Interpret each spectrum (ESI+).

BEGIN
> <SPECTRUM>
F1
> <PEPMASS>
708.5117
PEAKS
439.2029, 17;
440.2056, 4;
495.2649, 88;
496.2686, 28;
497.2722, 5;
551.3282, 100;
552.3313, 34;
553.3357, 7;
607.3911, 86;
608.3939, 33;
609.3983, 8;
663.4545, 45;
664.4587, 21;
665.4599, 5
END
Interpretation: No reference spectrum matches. Candidate ion formulas, none certain: C37H75NO9P+ (score 0.13, explains 81%). Elutes at 10.2 min.

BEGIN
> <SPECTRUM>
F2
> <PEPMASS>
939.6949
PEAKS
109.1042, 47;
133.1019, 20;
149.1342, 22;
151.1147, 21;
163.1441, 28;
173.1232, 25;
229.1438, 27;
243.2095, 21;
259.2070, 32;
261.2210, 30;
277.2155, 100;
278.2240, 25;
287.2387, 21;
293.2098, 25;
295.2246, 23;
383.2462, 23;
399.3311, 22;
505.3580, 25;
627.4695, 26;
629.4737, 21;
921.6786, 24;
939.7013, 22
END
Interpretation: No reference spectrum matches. Formula: undetermined. Low-mass fragments fit 163.1441 C7H19N2O2+, 149.1342 C11H17+, 133.1019 C10H13+. Elutes at 9.2 min.

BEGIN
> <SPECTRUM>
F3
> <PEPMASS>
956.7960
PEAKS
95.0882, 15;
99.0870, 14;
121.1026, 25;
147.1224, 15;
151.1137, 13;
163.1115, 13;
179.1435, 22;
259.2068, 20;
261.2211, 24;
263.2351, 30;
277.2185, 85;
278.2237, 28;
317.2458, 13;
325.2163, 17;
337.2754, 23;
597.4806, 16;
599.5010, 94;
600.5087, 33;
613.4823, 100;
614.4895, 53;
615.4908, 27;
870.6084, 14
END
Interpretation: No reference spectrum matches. Formula: undetermined. Low-mass fragments fit 121.1026 C9H13+. Elutes at 9.9 min.

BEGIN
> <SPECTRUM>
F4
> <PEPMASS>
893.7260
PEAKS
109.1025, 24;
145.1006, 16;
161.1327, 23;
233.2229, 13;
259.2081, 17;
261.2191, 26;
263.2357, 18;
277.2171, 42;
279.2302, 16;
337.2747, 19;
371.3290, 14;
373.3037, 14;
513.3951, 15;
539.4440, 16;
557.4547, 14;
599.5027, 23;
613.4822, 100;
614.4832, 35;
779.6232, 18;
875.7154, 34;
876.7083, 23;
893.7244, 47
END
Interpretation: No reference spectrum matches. Formula: undetermined. Precursor loses NH3 to 876.7083. Low-mass fragments fit 161.1327 C12H17+, 109.1025 C8H13+. Elutes at 9.9 min.

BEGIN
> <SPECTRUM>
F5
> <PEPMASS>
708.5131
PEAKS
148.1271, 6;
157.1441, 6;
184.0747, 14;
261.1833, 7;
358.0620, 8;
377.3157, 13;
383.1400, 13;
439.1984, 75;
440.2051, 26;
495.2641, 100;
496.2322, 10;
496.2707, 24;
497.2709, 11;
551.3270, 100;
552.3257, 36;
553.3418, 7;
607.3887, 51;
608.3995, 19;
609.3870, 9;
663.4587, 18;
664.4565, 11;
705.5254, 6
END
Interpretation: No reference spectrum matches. Candidate ion formulas, none certain: C37H75NO9P+ (score 0.18, explains 78%). Precursor loses C2H7N to 663.4587. Elutes at 9.9 min.

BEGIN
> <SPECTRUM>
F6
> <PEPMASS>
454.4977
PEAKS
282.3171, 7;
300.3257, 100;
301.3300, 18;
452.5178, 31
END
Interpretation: Tentative composition C30H64NO+. Elutes at 9.2 min.

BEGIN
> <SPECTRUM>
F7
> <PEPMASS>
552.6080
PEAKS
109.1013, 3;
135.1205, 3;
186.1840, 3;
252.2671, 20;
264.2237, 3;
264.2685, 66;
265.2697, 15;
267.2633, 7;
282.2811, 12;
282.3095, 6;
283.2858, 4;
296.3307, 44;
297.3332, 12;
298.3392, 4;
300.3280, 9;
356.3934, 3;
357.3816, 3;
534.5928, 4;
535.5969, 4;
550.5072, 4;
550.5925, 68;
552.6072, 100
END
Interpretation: Tentative composition C37H78NO+. A better scan would help confirm this. Elutes at 9.5 min.

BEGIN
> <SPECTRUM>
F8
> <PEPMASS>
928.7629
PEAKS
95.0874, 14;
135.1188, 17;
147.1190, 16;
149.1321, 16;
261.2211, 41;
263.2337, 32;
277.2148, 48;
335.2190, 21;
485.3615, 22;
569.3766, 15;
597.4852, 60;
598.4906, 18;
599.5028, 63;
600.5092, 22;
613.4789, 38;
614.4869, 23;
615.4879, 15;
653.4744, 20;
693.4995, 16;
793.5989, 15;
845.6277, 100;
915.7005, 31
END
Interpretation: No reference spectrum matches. Formula: undetermined. Elutes at 9.9 min.

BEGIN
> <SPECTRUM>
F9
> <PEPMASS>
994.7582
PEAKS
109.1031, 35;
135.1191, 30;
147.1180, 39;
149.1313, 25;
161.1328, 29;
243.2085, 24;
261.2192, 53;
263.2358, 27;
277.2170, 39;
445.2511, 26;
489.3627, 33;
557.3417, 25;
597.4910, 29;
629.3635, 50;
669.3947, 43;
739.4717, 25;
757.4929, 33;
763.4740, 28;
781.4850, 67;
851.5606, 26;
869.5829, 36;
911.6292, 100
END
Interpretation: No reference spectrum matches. Formula: undetermined. Low-mass fragments fit 161.1328 C12H17+, 147.1180 C11H15+. Elutes at 9.4 min.

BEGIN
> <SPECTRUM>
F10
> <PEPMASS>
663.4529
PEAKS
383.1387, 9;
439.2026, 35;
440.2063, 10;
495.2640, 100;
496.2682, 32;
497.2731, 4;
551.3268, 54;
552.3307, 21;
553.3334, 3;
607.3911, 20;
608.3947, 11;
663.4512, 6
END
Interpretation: Tentative composition C42H64O4P+. This ion alone may not settle the call. Elutes at 10.3 min.

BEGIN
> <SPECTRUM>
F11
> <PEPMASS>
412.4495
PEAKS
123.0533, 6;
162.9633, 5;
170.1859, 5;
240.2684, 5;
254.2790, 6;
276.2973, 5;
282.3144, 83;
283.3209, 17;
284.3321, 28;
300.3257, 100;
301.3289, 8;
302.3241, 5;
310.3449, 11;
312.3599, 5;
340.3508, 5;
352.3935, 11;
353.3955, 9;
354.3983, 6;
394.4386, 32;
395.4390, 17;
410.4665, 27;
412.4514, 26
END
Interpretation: Composition C27H58NO+; not identified further. A better scan would help confirm this. Elutes at 10.2 min.

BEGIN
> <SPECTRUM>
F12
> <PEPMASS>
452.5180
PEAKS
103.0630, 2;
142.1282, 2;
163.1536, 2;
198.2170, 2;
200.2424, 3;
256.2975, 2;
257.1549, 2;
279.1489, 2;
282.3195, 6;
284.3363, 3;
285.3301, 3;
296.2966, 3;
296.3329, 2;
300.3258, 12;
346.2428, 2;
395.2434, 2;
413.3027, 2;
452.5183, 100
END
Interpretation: Tentative composition C31H66N+. Elutes at 10.6 min.

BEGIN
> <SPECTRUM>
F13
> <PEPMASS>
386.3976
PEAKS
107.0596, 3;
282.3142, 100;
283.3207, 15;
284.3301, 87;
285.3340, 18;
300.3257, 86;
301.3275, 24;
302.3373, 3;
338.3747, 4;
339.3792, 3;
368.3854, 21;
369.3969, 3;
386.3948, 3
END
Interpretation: Tentative composition C24H52NO2+. This ion alone may not settle the call. Elutes at 9.4 min.

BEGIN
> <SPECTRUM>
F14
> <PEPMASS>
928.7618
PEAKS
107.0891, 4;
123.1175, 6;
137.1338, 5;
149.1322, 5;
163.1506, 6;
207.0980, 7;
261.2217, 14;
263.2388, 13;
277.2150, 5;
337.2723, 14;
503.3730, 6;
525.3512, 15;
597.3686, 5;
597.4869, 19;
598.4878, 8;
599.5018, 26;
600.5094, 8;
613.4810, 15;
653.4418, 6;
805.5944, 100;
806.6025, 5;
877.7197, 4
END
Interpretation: Tentative composition C57H102NO8+. The call may need more than this one scan. Some main peaks are unassigned, so the spectrum may be mixed. Elutes at 10.4 min.

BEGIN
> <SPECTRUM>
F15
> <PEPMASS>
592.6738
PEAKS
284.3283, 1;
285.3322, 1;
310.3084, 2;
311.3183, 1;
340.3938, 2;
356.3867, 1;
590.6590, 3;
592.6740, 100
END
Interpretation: Tentative composition C41H86N+. A better scan would help confirm this. Elutes at 9.7 min.

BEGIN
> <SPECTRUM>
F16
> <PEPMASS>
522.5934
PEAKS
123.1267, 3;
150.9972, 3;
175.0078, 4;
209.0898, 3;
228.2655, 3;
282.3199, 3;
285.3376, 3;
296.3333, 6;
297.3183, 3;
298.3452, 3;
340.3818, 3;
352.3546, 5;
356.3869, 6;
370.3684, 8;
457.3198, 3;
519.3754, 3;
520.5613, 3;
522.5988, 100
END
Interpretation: Tentative composition C36H76N+. A better scan would help confirm this. Elutes at 10.8 min.

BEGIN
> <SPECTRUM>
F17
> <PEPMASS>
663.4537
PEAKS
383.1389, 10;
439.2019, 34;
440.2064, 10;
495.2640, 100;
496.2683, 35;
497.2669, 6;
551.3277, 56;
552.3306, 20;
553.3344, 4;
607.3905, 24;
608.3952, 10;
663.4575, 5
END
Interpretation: Tentative composition C42H64O4P+. This ion alone may not settle the call. Elutes at 10.2 min.

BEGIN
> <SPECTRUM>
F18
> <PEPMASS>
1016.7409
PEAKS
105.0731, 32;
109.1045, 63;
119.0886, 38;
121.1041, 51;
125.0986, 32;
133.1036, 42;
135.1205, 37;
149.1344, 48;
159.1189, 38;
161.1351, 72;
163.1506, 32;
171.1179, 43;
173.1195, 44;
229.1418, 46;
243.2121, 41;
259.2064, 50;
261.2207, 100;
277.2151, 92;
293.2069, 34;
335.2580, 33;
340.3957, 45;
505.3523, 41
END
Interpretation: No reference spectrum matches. Formula: undetermined. Low-mass fragments fit 171.1179 C13H15+. Elutes at 9.2 min.

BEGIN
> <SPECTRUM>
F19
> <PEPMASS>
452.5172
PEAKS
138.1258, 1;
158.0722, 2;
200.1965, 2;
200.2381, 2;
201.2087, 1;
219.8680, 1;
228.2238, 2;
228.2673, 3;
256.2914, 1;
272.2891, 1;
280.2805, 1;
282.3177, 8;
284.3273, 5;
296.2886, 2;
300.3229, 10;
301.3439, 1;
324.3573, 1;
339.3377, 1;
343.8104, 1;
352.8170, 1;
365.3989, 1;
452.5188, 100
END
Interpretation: Tentative composition C31H66N+. A better scan would help confirm this. Elutes at 10.6 min.

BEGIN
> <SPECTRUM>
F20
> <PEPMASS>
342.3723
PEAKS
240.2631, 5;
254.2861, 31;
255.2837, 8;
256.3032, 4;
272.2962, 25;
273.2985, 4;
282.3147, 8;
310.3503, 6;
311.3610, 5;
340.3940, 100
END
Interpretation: Tentative composition C22H48NO+. The call may need more than this one scan. Some main peaks are unassigned, so the spectrum may be mixed. Elutes at 10.5 min.

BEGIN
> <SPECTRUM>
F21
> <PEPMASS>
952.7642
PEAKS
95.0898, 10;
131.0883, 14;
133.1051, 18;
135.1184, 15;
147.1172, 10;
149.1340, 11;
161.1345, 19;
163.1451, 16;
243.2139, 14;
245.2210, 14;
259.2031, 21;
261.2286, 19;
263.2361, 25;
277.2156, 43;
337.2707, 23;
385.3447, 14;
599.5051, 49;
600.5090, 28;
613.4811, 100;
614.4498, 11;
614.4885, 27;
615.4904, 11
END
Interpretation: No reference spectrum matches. Formula: undetermined. Low-mass fragments fit 149.1340 C11H17+, 147.1172 C11H15+, 135.1184 C10H15+. Elutes at 9.9 min.

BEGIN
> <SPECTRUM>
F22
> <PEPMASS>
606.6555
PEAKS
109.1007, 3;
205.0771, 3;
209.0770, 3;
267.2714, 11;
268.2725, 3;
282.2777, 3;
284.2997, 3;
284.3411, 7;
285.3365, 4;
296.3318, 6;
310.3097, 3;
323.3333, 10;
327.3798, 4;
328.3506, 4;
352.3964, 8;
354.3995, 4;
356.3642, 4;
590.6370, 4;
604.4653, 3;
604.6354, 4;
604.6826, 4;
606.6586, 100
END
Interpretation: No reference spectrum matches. Candidate ion formulas, none certain: C41H84NO+ (score 0.33, explains 37%). Elutes at 10.8 min.

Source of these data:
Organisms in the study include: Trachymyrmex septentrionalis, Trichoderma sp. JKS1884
MS platform: maXis
Extract: dichloromethane:methanol 2:1
Material: fungus garden
Time: day 4
Treatment: PBS control
Data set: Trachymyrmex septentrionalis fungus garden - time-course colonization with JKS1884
